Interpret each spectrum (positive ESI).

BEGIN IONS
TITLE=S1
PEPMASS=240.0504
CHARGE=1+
148.003 4
166.014 3
180.065 4
180.102 3
184.024 100 C7H6NO5+ loss of C3H4O
208.060 23
208.097 4
222.112 3
226.035 40 C9H8NO6+ loss of CH2
240.050 40 C10H10NO6+ precursor
END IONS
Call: Best ion formula, uncertain: C10H10NO6+. Retention time: 4.0 min.
Candidates for C10H9NO6 [M+H]+, with the chance of each: 2,6-bis(methoxycarbonyl)pyridine-4-carboxylic acid, COC(=O)c1cc(C(=O)O)cc(C(=O)OC)n1, p=41%; 4,6-bis(methoxycarbonyl)pyridine-2-carboxylic acid, COC(=O)c1cc(C(=O)O)nc(C(=O)OC)c1, p=5%; none of these, p=54%

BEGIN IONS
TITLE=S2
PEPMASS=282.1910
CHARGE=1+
95.049 18 C6H7O+ loss of C6H21NO5
127.075 19 C7H11O2+ loss of C5H17NO4
141.054 22 C7H9O3+ loss of C5H19NO3
145.086 15 C7H13O3+ loss of C5H15NO3
155.070 100 C8H11O3+ loss of C4H17NO3
187.097 22 C9H15O4+ loss of C3H13NO2
194.118 22 C11H16NO2+ loss of CH12O4
250.108 20
250.145 22
264.124 32
END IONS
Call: Ion formula C12H28NO6+; adduct and structure open. Likely class: Organooxygen compounds. This scan alone may not settle the call. Retention time: 3.5 min.

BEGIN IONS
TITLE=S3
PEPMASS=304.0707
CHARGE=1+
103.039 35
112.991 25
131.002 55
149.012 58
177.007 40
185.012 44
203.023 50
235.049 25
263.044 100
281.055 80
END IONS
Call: Likely metal adduct ion. Retention time: 1.0 min.

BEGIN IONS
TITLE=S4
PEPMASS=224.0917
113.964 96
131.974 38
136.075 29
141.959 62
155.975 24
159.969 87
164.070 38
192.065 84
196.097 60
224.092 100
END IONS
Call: Best ion formula, uncertain: C11H14NO4+. Retention time: 4.7 min.

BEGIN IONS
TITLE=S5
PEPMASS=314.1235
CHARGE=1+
193.050 30 C10H9O4+ loss of C4H11NO3
218.045 22 C11H8NO4+ loss of C3H12O3
222.077 29 C11H12NO4+ loss of C3H8O3
229.026 26
250.071 19 C12H12NO5+ loss of C2H8O2
268.082 100 C12H14NO6+ loss of C2H6O
279.063 19
282.097 62 C13H16NO6+ loss of CH4O
297.134 19
314.122 20 C14H20NO7+ precursor
END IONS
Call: C14H20NO7+; most likely C14H19NO7 as [M+H]+. No structure assigned. Retention time: 4.1 min.
Candidates for C14H19NO7 [M+H]+, with the chance of each: CCOC(=O)C1=C(C)NC(CO)=C(C(=O)OCC)C1C(=O)O (in silico), p=11%; none of these, p=89%

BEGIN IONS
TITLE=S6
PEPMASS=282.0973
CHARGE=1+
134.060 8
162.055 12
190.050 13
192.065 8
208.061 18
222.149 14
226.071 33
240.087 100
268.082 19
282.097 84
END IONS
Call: Mass differences fit C2H2O to 240.087. Ranked ion formulas (unconfirmed): C13H16NO6+ (79% of fragment height). If right, neutral C13H15NO6, [M+H]+. If C13H16NO6+: fragments: 268.082 C12H14NO6+, 240.087 C11H14NO5+, 226.071 C10H12NO5+, 208.061 C10H10NO4+, 192.065 C10H10NO3+, 190.050 C10H8NO3+, 162.055 C9H8NO2+, 134.060 C8H8NO+. Retention time: 6.2 min.

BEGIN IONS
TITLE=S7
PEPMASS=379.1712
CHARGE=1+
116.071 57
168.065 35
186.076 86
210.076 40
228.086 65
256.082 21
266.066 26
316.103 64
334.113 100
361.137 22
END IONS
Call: Mass differences fit C2H7N to 334.113. Fragments with one fitting formula: 168.065 C8H10NO3+, 116.071 C5H10NO2+. Retention time: 3.6 min.

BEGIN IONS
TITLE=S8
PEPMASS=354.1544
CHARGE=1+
80.050 16 C5H6N+
88.039 30 C3H6NO2+
95.086 22 C7H11+
202.123 17 C13H16NO+ loss of C4H8O6
220.097 36 C12H14NO3+ loss of C5H10O4
248.092 100 C13H14NO4+ loss of C4H10O3
280.118 81 C14H18NO5+ loss of C3H6O2
294.170 46
322.129 23 C16H20NO6+ loss of CH4O
354.155 23 C17H24NO7+ precursor
END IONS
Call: Ion formula C17H24NO7+; adduct and structure open. This scan alone may not settle the call. Retention time: 5.7 min.

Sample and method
Source given for the study: environmental samples
Mass spectrometer: Q Exactive
Extract: solid phase extraction (PPL), methanol
Material: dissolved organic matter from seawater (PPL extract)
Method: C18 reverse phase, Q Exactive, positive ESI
Title: Lab ETNP 2017 and 2018
Keywords: DOM, marine metabolomes
